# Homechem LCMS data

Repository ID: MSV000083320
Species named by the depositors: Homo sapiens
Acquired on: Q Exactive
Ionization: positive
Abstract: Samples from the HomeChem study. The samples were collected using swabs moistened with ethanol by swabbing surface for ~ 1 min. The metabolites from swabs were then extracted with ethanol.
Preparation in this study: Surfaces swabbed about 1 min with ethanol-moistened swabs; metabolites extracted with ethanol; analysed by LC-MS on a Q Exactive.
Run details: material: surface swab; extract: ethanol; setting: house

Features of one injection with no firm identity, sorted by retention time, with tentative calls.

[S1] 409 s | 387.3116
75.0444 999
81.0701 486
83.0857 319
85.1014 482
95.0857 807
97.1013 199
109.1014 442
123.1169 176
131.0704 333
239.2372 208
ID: Likely formula C22H42O5 ([M+H]+, ion C22H43O5+). Estimated probability 0.73.
Assigned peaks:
  239.2372 C16H31O+
  131.0704 C6H11O3+
  123.1169 C9H15+
  109.1014 C8H13+
  97.1013 C7H13+
  95.0857 C7H11+
  85.1014 C6H13+
  83.0857 C6H11+
  81.0701 C6H9+
  75.0444 C3H7O2+
Possible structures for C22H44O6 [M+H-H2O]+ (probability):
  [3-(2,3-dihydroxypropoxy)-2-hydroxypropyl] hexadecanoate, CCCCCCCCCCCCCCCC(=O)OCC(O)COCC(O)CO (5%)
  other (95%)

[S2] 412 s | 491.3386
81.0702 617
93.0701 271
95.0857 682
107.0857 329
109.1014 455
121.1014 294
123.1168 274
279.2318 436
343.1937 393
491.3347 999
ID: Ranked ion formulas (unconfirmed): C29H47O6+, score 0.82. Assuming C29H47O6+: fragment formulas: 279.2318 C18H31O2+, 123.1168 C9H15+, 121.1014 C9H13+, 109.1014 C8H13+, 107.0857 C8H11+, 95.0857 C7H11+, 93.0701 C7H9+, 81.0702 C6H9+.

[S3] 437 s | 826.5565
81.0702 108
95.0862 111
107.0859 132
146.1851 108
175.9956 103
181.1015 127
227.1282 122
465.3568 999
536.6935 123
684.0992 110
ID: By mass alone: 107.0859 C8H11+, 95.0862 C7H11+, 81.0702 C6H9+.

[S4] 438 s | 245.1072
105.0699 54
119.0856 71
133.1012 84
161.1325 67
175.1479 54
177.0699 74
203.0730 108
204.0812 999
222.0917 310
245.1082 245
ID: By mass alone: 133.1012 C10H13+, 119.0856 C9H11+, 105.0699 C8H9+.

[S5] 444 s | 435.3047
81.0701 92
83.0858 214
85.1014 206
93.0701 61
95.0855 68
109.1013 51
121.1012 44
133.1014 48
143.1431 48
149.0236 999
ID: By mass alone: 109.1013 C8H13+, 95.0855 C7H11+, 93.0701 C7H9+, 85.1014 C6H13+, 83.0858 C6H11+, 81.0701 C6H9+.

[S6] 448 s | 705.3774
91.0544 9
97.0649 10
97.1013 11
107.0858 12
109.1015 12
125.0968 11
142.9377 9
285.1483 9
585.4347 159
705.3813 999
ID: By mass alone: 125.0968 C8H13O+, 109.1015 C8H13+, 107.0858 C8H11+, 97.1013 C7H13+, 97.0649 C6H9O+, 91.0544 C7H7+.

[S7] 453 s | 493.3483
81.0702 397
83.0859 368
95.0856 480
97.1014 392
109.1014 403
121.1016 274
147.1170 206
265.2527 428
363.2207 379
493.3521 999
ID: Ranked ion formulas (unconfirmed): C36H45O+, score 0.69. Assuming C36H45O+: assigned ions: 265.2527 C18H33O+, 147.1170 C11H15+, 121.1016 C9H13+, 109.1014 C8H13+, 97.1014 C7H13+, 95.0856 C7H11+, 83.0859 C6H11+, 81.0702 C6H9+.

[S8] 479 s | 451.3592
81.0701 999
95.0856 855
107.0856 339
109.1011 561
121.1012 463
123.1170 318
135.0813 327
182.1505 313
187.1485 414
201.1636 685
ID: Ion formula probably C31H47O2+. Estimated probability 0.76.
Assigned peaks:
  201.1636 C15H21+
  187.1485 C14H19+
  135.0813 C9H11O+
  123.1170 C9H15+
  121.1012 C9H13+
  109.1011 C8H13+
  107.0856 C8H11+
  95.0856 C7H11+
  81.0701 C6H9+

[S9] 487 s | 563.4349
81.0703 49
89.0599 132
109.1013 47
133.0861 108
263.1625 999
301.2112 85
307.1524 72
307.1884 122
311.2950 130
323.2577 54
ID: By mass alone: 133.0861 C6H13O3+, 89.0599 C4H9O2+.

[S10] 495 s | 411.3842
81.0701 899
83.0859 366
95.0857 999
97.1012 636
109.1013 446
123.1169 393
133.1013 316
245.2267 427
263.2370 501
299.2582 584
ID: Likely formula C26H50O3 ([M+H]+, ion C26H51O3+). A better scan would help confirm this. Estimated probability 0.73.
Assigned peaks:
  299.2582 C18H35O3+
  133.1013 C10H13+
  123.1169 C9H15+
  109.1013 C8H13+
  97.1012 C7H13+
  95.0857 C7H11+
  83.0859 C6H11+
  81.0701 C6H9+
